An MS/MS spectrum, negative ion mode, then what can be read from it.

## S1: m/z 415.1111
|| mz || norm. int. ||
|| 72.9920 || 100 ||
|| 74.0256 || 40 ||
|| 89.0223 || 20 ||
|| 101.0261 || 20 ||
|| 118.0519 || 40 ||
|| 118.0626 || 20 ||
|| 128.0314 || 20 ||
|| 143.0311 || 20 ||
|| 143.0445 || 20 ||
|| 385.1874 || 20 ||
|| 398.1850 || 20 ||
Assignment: Fragments with one fitting formula: 74.0256 C2H4NO2-, 72.9920 C2HO3-. No confident formula. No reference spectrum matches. Eluted at 357 s.

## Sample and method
Organism or sample type: Homo sapiens
Mass spectrometer: ABI Sciex 6600 TripleTOF
Study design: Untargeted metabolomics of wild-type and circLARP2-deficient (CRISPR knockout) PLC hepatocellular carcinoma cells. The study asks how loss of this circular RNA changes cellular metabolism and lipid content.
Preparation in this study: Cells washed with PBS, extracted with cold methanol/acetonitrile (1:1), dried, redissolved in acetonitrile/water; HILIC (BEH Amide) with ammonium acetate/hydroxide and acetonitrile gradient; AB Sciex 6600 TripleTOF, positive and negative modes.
Material: Cultured cells
Strain: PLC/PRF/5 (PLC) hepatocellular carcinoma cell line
Genotype: wild type
Run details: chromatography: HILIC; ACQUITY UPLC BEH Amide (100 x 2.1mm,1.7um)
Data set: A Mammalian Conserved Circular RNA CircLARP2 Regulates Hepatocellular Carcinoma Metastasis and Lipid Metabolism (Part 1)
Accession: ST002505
